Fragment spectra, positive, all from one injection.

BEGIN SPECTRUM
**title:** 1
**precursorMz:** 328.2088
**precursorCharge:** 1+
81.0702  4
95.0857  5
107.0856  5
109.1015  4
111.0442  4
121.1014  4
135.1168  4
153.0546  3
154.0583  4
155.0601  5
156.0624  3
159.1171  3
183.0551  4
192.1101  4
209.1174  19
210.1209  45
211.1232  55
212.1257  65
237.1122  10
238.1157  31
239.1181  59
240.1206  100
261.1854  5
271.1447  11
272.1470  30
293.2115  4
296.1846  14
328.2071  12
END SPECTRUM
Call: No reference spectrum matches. No formula scored well. Mass differences fit C4H8 to 272.1470. Low-mass fragments fit 95.0857 C7H11+. Retention time: 10.0 min.

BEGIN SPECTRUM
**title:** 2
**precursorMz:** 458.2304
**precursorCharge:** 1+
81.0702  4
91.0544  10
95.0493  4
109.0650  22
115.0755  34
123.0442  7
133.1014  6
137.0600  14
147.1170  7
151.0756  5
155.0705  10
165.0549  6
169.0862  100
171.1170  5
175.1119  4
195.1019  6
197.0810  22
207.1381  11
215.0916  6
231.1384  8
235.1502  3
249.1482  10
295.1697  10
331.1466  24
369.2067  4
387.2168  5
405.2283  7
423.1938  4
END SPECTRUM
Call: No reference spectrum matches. Candidate ion formulas, none certain: C22H37NO7P+, score 0.43. Low-mass fragments fit 171.1170 C13H15+, 169.0862 C9H13O3+, 155.0705 C8H11O3+, 147.1170 C11H15+, 137.0600 C8H9O2+, 133.1014 C10H13+, 123.0442 C7H7O2+, 115.0755 C6H11O2+, 109.0650 C7H9O+, 91.0544 C7H7+. Retention time: 10.1 min.

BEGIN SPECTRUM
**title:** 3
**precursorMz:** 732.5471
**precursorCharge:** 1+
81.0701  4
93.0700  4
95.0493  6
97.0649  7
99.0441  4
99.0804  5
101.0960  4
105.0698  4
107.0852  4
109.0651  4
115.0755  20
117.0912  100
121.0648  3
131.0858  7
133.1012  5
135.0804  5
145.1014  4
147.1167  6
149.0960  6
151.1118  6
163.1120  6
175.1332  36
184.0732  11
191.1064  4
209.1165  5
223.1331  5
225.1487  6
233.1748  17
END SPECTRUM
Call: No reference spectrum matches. No formula scored well. Low-mass fragments fit 163.1120 C11H15O+, 151.1118 C10H15O+, 149.0960 C10H13O+, 147.1167 C11H15+, 133.1012 C10H13+, 131.0858 C10H11+, 117.0912 C6H13O2+, 115.0755 C6H11O2+, 97.0649 C6H9O+, 95.0493 C6H7O+. Retention time: 9.7 min.

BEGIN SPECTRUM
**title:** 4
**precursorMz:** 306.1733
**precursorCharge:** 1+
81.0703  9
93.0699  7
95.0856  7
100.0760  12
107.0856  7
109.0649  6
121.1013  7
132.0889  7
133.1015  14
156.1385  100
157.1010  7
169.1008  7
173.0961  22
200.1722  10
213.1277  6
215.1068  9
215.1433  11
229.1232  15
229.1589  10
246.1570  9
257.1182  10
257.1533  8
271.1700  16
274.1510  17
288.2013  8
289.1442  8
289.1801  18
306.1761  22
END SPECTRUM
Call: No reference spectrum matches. Candidate ion formulas, none certain: C14H28NO4S+, score 0.50. Low-mass fragments fit 157.1010 C12H13+, 156.1385 C9H18NO+, 133.1015 C10H13+, 121.1013 C9H13+, 107.0856 C8H11+, 100.0760 C5H10NO+, 95.0856 C7H11+, 93.0699 C7H9+, 81.0703 C6H9+. Retention time: 9.9 min.

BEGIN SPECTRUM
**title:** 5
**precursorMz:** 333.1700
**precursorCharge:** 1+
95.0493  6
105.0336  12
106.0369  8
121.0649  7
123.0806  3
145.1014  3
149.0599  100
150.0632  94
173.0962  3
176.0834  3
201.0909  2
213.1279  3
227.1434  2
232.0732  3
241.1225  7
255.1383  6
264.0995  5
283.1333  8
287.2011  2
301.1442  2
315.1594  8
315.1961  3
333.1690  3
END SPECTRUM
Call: Ion C19H25O5+, likely [M+H]+ of C19H24O5; structure open. Retention time: 9.8 min.
Fragment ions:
333.1690: precursor
315.1594: C19H23O4+
283.1333: C18H19O3+
255.1383: C17H19O2+
241.1225: C16H17O2+
149.0599: C9H9O2+
121.0649: C8H9O+
105.0336: C7H5O+
95.0493: C6H7O+

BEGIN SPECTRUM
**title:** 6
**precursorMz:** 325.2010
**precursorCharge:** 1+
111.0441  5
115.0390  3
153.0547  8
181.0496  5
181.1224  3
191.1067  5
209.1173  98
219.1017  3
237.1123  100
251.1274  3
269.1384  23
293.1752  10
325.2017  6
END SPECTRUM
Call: Ion C18H29O5+, likely [M+H]+ of C18H28O5; structure open. Retention time: 10.5 min.
Fragment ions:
325.2017: precursor
293.1752: C17H25O4+
269.1384: C14H21O5+
237.1123: C13H17O4+
209.1173: C12H17O3+
191.1067: C12H15O2+
181.0496: C9H9O4+
153.0547: C8H9O3+
111.0441: C6H7O2+

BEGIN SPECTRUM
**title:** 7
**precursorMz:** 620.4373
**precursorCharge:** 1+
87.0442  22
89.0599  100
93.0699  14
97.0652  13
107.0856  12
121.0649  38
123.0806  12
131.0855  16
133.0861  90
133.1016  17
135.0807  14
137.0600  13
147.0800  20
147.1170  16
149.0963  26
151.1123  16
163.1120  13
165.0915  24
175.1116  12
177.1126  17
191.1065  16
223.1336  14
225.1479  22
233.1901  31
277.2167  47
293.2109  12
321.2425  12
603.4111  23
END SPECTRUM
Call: [M+NH4]+ of C32H58O10; a weak lead is CCCCCCCCc1ccc(OCCOCCOCCOCCOCCOCCOCCOCCOCCO)cc1 or something close to it. Retention time: 10.3 min.
Fragment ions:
603.4111: C32H59O10+
321.2425: C20H33O3+
293.2109: C18H29O3+
277.2167: C18H29O2+
233.1901: C16H25O+
225.1479: C13H21O3+
223.1336: C13H19O3+
191.1065: C12H15O2+
177.1126: C8H17O4+
175.1116: C12H15O+
165.0915: C10H13O2+
163.1120: C11H15O+
151.1123: C10H15O+
149.0963: C10H13O+
147.1170: C11H15+
147.0800: C10H11O+
137.0600: C8H9O2+
135.0807: C9H11O+
133.1016: C10H13+
133.0861: C6H13O3+
131.0855: C10H11+
123.0806: C8H11O+
121.0649: C8H9O+
107.0856: C8H11+
97.0652: C6H9O+
93.0699: C7H9+
89.0599: C4H9O2+
87.0442: C4H7O2+
Chance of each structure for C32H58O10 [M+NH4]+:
CCCCCCCCc1ccc(OCCOCCOCCOCCOCCOCCOCCOCCOCCO)cc1 17%
Igepal CA, CC(C)(C)CC(C)(C)c1ccc(OCCOCCOCCOCCOCCOCCOCCOCCOCCO)cc1 17%
none of these 66%

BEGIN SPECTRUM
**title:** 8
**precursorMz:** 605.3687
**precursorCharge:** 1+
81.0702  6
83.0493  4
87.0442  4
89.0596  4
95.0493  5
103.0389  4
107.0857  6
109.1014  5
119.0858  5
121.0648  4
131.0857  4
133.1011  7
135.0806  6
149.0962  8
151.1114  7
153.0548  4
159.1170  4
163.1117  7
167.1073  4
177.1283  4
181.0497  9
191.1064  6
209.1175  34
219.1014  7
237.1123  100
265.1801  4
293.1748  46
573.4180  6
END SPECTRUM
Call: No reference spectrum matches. Candidate ion formulas, none certain: C34H53O9+, score 0.84. If right, neutral C34H52O9, [M+H]+. If C34H53O9+: main product ions: 293.1748 C17H25O4+, 265.1801 C16H25O3+, 237.1123 C13H17O4+, 219.1014 C13H15O3+, 209.1175 C12H17O3+, 191.1064 C12H15O2+, 181.0497 C9H9O4+, 177.1283 C12H17O+, 163.1117 C11H15O+, 151.1114 C10H15O+, 149.0962 C10H13O+, 135.0806 C9H11O+, 133.1011 C10H13+, 121.0648 C8H9O+, 119.0858 C9H11+, 109.1014 C8H13+, 107.0857 C8H11+, 95.0493 C6H7O+, 81.0702 C6H9+. Retention time: 10.5 min.

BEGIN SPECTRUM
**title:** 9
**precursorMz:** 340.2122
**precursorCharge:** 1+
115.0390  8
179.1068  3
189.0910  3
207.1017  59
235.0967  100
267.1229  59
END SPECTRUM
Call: Best ion formula, uncertain: C18H30NO5+. Retention time: 10.2 min.
Fragment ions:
267.1229: C14H19O5+
207.1017: C12H15O3+
115.0390: C5H7O3+

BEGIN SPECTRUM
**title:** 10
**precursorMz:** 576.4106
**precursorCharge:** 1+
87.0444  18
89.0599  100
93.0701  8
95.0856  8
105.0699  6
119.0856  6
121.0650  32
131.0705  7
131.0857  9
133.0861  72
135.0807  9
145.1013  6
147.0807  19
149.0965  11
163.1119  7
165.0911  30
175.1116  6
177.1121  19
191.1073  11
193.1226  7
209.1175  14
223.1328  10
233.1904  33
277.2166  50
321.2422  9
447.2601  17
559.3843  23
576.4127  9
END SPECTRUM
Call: Tentatively Anapoe-X-114, CC(C)(C)CC(C)(C)c1ccc(OCCOCCOCCOCCOCCOCCOCCOCCO)cc1 (C30H54O9, [M+NH4]+). Retention time: 10.3 min.
Fragment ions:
576.4127: precursor
559.3843: C30H55O9+
447.2601: C22H39O9+
277.2166: C18H29O2+
233.1904: C16H25O+
223.1328: C13H19O3+
209.1175: C12H17O3+
193.1226: C12H17O2+
191.1073: C12H15O2+
177.1121: C8H17O4+
175.1116: C12H15O+
165.0911: C10H13O2+
163.1119: C11H15O+
149.0965: C10H13O+
147.0807: C10H11O+
145.1013: C11H13+
135.0807: C9H11O+
133.0861: C6H13O3+
131.0857: C10H11+
131.0705: C6H11O3+
121.0650: C8H9O+
119.0856: C9H11+
105.0699: C8H9+
95.0856: C7H11+
93.0701: C7H9+
89.0599: C4H9O2+
87.0444: C4H7O2+
Chance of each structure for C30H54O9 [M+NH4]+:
Anapoe-X-114, CC(C)(C)CC(C)(C)c1ccc(OCCOCCOCCOCCOCCOCCOCCOCCO)cc1 51%
CCCCCCCCc1ccc(OCCOCCOCCOCCOCCOCCOCCOCCO)cc1 11%
none of these 38%

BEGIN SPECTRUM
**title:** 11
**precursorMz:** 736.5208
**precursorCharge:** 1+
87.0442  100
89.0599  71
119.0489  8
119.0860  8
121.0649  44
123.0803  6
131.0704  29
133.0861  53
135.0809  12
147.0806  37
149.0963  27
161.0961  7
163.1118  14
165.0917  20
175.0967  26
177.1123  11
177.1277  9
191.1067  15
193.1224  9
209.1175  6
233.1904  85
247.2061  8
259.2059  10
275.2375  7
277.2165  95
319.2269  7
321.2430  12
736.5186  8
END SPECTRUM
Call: Ion C38H74NO12+, likely [M+NH4]+ of C38H70O12; structure open. Retention time: 10.5 min.
Fragment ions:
736.5186: precursor
321.2430: C20H33O3+
319.2269: C20H31O3+
277.2165: C18H29O2+
275.2375: C19H31O+
259.2059: C18H27O+
247.2061: C17H27O+
233.1904: C16H25O+
209.1175: C12H17O3+
193.1224: C12H17O2+
191.1067: C12H15O2+
177.1277: C12H17O+
177.1123: C8H17O4+
175.0967: C8H15O4+
165.0917: C10H13O2+
163.1118: C11H15O+
161.0961: C11H13O+
149.0963: C10H13O+
147.0806: C10H11O+
135.0809: C9H11O+
133.0861: C6H13O3+
131.0704: C6H11O3+
123.0803: C8H11O+
121.0649: C8H9O+
119.0860: C9H11+
119.0489: C8H7O+
89.0599: C4H9O2+
87.0442: C4H7O2+
Chance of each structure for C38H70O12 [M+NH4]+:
CCCCCCCCCc1ccc(OCCOCCOCCOCCOCCOCCOCCOCCOCCOCCOCCOC)cc1 18%
none of these 82%

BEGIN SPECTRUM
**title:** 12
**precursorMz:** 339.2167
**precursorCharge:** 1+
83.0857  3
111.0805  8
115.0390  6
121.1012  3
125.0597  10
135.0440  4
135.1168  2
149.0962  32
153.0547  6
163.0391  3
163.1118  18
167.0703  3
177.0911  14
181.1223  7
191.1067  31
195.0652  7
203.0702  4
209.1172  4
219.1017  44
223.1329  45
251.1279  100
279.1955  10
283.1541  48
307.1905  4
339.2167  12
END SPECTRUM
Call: Ion C19H31O5+, likely [M+H]+ of C19H30O5; structure open. Retention time: 10.5 min.
Fragment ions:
339.2167: precursor
283.1541: C15H23O5+
279.1955: C17H27O3+
251.1279: C14H19O4+
223.1329: C13H19O3+
209.1172: C12H17O3+
195.0652: C10H11O4+
191.1067: C12H15O2+
181.1223: C11H17O2+
177.0911: C11H13O2+
163.1118: C11H15O+
153.0547: C8H9O3+
149.0962: C10H13O+
135.0440: C8H7O2+
125.0597: C7H9O2+
115.0390: C5H7O3+
111.0805: C7H11O+

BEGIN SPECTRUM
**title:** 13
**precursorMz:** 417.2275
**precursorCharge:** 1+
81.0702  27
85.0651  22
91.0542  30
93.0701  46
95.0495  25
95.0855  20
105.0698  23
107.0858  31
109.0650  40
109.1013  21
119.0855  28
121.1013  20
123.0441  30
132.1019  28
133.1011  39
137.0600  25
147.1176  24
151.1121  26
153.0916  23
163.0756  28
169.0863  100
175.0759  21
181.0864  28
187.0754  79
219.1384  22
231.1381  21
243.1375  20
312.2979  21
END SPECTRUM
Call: Ion C24H33O6+, likely [M+H]+ of C24H32O6; structure open. Retention time: 10.4 min.
Fragment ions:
243.1375: C16H19O2+
231.1381: C15H19O2+
219.1384: C14H19O2+
187.0754: C12H11O2+
181.0864: C10H13O3+
175.0759: C11H11O2+
169.0863: C9H13O3+
163.0756: C10H11O2+
153.0916: C9H13O2+
151.1121: C10H15O+
147.1176: C11H15+
137.0600: C8H9O2+
133.1011: C10H13+
123.0441: C7H7O2+
121.1013: C9H13+
119.0855: C9H11+
109.1013: C8H13+
109.0650: C7H9O+
107.0858: C8H11+
105.0698: C8H9+
95.0855: C7H11+
95.0495: C6H7O+
93.0701: C7H9+
91.0542: C7H7+
85.0651: C5H9O+
81.0702: C6H9+

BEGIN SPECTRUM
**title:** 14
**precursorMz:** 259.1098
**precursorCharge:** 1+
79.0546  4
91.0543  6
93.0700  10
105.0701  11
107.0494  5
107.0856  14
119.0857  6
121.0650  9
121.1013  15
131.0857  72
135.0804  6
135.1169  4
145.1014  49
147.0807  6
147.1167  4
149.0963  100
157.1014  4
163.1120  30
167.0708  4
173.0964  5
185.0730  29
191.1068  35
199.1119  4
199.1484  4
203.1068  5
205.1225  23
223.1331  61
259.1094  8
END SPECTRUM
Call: Ion C13H20ClO3+, likely [M+H]+ of C13H19ClO3; structure open. Retention time: 9.8 min.
Fragment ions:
259.1094: precursor
223.1331: C13H19O3+
205.1225: C13H17O2+
191.1068: C12H15O2+
185.0730: C10H14ClO+
173.0964: C12H13O+
167.0708: C9H11O3+
163.1120: C11H15O+
149.0963: C10H13O+
147.0807: C10H11O+
145.1014: C11H13+
135.1169: C10H15+
135.0804: C9H11O+
131.0857: C10H11+
121.1013: C9H13+
121.0650: C8H9O+
119.0857: C9H11+
107.0856: C8H11+
107.0494: C7H7O+
105.0701: C8H9+
93.0700: C7H9+
91.0543: C7H7+
79.0546: C6H7+

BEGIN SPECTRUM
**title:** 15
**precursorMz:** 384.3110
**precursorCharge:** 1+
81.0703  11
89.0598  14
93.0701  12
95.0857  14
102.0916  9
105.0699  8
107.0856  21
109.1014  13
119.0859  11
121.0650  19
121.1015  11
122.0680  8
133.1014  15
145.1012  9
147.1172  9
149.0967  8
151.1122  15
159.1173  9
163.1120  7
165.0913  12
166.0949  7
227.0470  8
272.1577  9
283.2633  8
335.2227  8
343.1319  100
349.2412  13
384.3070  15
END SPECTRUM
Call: Ion formula C22H42NO4+; adduct and structure open. Another ion of the same compound would help confirm this. Retention time: 10.3 min.
Fragment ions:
384.3070: precursor
283.2633: C18H35O2+
165.0913: C10H13O2+
163.1120: C11H15O+
159.1173: C12H15+
151.1122: C10H15O+
149.0967: C10H13O+
147.1172: C11H15+
145.1012: C11H13+
133.1014: C10H13+
121.1015: C9H13+
121.0650: C8H9O+
119.0859: C9H11+
109.1014: C8H13+
107.0856: C8H11+
105.0699: C8H9+
102.0916: C5H12NO+
95.0857: C7H11+
93.0701: C7H9+
81.0703: C6H9+

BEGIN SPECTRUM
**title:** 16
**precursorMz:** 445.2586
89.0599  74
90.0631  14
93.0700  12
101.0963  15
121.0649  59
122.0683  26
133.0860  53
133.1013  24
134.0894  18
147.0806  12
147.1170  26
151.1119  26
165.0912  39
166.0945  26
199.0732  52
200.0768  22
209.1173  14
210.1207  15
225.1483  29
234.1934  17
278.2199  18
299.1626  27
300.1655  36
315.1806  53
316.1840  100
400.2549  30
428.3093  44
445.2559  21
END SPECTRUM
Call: Ion formula C26H37O6+; adduct and structure open. A better scan would help confirm this. Retention time: 10.3 min.

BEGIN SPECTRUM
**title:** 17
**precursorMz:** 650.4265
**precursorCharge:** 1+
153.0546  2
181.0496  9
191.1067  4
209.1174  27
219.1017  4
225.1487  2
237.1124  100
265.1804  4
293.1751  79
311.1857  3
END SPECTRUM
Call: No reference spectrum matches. Candidate ion formulas, none certain: C36H60NO9+, score 0.81. If right, neutral C36H56O9, [M+NH4]+. If C36H60NO9+: main product ions: 293.1751 C17H25O4+, 237.1124 C13H17O4+, 209.1174 C12H17O3+, 191.1067 C12H15O2+, 181.0496 C9H9O4+. Retention time: 10.5 min.

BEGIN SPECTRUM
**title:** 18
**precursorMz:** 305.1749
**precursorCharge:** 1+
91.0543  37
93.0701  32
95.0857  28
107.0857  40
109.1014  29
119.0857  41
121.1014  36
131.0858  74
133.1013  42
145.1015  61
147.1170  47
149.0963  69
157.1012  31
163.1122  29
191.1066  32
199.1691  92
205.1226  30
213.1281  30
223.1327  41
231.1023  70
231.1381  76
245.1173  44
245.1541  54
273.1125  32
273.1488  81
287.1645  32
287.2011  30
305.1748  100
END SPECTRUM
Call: Ion formula C18H25O4+; adduct and structure open. Retention time: 9.8 min.
Fragment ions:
305.1748: precursor
287.1645: C18H23O3+
273.1488: C17H21O3+
245.1541: C16H21O2+
245.1173: C15H17O3+
231.1381: C15H19O2+
231.1023: C14H15O3+
223.1327: C13H19O3+
213.1281: C15H17O+
205.1226: C13H17O2+
191.1066: C12H15O2+
163.1122: C11H15O+
157.1012: C12H13+
149.0963: C10H13O+
147.1170: C11H15+
145.1015: C11H13+
133.1013: C10H13+
131.0858: C10H11+
121.1014: C9H13+
119.0857: C9H11+
109.1014: C8H13+
107.0857: C8H11+
95.0857: C7H11+
93.0701: C7H9+
91.0543: C7H7+

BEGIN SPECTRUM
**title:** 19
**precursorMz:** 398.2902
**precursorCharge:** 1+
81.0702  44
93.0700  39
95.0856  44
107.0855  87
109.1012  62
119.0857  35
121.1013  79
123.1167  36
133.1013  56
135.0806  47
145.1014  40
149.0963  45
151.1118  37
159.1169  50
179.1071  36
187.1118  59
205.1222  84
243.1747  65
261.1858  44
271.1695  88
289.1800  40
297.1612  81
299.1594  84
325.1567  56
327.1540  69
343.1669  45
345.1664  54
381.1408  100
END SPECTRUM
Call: Ion C22H40NO5+, likely [M+NH4]+ of C22H36O5; structure open. A better scan would help confirm this. Retention time: 10.0 min.
Fragment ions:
205.1222: C13H17O2+
187.1118: C13H15O+
179.1071: C11H15O2+
159.1169: C12H15+
151.1118: C10H15O+
149.0963: C10H13O+
145.1014: C11H13+
135.0806: C9H11O+
133.1013: C10H13+
123.1167: C9H15+
121.1013: C9H13+
119.0857: C9H11+
109.1012: C8H13+
107.0855: C8H11+
95.0856: C7H11+
93.0700: C7H9+
81.0702: C6H9+

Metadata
Source given for the study: Ocean Environmental Samples
Instrument: Q Exactive
Setting: ocean, CCE P2107 cruise
Method: Q Exactive
Dataset: 220420 CCEP2107JA EnvMetabOrbi
Keywords: Ocean
